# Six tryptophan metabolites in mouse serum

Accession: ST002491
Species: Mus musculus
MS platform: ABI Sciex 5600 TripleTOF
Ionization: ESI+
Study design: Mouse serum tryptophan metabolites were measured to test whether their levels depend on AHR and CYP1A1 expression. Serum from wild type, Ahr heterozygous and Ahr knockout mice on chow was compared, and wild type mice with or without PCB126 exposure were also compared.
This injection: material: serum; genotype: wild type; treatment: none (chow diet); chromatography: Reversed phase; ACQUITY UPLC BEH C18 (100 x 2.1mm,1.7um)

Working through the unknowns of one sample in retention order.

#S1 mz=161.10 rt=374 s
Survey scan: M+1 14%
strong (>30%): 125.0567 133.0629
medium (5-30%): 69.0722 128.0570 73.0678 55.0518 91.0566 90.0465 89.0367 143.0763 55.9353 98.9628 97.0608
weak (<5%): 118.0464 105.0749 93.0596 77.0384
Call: Reads as inorganic or metal-containing ion. This scan alone may not settle the call.

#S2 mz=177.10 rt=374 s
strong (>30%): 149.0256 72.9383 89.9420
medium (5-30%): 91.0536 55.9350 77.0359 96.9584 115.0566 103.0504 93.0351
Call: Reads as inorganic or metal-containing ion. This scan alone may not settle the call.

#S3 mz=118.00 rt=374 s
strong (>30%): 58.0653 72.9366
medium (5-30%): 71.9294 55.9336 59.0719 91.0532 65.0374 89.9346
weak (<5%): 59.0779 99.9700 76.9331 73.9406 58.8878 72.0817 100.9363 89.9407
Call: Reads as inorganic or metal-containing ion.

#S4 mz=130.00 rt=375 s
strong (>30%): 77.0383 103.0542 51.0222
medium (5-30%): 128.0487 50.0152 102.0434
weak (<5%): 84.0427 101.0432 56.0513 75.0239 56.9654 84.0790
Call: Reads as inorganic or metal-containing ion. This scan alone may not settle the call.

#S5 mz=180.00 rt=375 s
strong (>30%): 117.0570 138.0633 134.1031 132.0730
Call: Reads as inorganic or metal-containing ion. This scan alone may not settle the call.

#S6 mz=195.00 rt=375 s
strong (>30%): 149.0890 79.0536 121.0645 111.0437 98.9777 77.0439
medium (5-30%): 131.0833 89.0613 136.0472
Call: No confident formula. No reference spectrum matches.

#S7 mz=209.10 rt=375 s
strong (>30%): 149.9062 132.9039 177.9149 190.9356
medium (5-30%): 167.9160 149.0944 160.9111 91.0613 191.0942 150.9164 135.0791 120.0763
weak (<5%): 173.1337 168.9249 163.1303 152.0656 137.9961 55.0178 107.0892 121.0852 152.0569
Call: Reads as inorganic or metal-containing ion. The spectrum may be mixed.

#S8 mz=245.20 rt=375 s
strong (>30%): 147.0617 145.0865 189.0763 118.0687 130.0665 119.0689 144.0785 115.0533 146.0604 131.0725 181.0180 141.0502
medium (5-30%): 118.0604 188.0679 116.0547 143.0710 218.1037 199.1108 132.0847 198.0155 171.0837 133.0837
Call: Reads as inorganic or metal-containing ion. This scan alone may not settle the call.

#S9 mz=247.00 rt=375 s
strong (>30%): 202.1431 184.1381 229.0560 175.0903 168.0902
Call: Reads as inorganic or metal-containing ion. This scan alone may not settle the call.

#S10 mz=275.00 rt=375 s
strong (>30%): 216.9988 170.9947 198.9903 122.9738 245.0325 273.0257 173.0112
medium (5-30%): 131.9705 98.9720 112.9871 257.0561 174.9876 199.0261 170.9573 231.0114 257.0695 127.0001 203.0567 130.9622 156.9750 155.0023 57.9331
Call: Reads as inorganic or metal-containing ion. This scan alone may not settle the call.

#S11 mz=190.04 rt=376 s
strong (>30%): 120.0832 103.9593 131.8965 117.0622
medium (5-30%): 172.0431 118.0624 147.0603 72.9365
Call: Reads as inorganic or metal-containing ion. This scan alone may not settle the call.

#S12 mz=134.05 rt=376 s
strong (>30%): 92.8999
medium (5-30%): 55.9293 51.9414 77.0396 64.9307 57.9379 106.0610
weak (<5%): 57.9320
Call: Reads as inorganic or metal-containing ion.

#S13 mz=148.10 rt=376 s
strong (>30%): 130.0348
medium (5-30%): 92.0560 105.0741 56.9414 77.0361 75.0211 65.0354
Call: Reads as inorganic or metal-containing ion. This scan alone may not settle the call.

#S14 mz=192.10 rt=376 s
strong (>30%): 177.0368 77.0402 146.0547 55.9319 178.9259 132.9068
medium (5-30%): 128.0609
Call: Reads as inorganic or metal-containing ion. This scan alone may not settle the call.

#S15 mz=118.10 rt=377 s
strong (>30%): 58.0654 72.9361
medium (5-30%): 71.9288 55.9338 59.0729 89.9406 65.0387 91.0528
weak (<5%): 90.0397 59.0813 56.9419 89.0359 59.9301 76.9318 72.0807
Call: No confident formula. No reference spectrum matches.

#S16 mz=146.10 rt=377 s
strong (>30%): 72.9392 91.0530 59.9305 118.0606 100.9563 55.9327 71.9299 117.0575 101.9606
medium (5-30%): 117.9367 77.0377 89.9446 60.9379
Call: Reads as inorganic or metal-containing ion. This scan alone may not settle the call.

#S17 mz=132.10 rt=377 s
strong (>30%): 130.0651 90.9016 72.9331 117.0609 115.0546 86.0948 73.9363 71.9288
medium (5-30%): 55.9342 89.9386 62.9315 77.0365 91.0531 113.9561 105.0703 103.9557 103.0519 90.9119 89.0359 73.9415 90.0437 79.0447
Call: No confident formula. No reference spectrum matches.

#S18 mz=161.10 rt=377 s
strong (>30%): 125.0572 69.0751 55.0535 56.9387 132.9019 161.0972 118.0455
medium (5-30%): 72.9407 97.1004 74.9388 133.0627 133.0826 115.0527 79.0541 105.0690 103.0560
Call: Reads as inorganic or metal-containing ion. This scan alone may not settle the call.

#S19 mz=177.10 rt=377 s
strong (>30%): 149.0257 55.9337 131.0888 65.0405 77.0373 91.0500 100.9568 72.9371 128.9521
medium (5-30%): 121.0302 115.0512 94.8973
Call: Reads as inorganic or metal-containing ion. This scan alone may not settle the call.

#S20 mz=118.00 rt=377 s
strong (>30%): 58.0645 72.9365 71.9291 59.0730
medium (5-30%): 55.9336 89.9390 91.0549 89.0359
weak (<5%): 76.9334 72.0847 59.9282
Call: Reads as inorganic or metal-containing ion.

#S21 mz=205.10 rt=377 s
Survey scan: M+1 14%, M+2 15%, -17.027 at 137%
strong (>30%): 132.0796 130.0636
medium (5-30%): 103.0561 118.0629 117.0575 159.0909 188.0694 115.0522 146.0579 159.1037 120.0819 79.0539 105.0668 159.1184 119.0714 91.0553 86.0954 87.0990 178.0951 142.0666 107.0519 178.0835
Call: Fragments with one fitting formula: 79.0539 C6H7+. No confident formula. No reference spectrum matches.

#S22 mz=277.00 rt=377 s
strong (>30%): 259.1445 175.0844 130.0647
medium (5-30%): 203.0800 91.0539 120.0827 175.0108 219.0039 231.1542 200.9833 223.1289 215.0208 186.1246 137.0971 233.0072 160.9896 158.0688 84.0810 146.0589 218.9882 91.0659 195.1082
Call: Reads as inorganic or metal-containing ion. This scan alone may not settle the call.
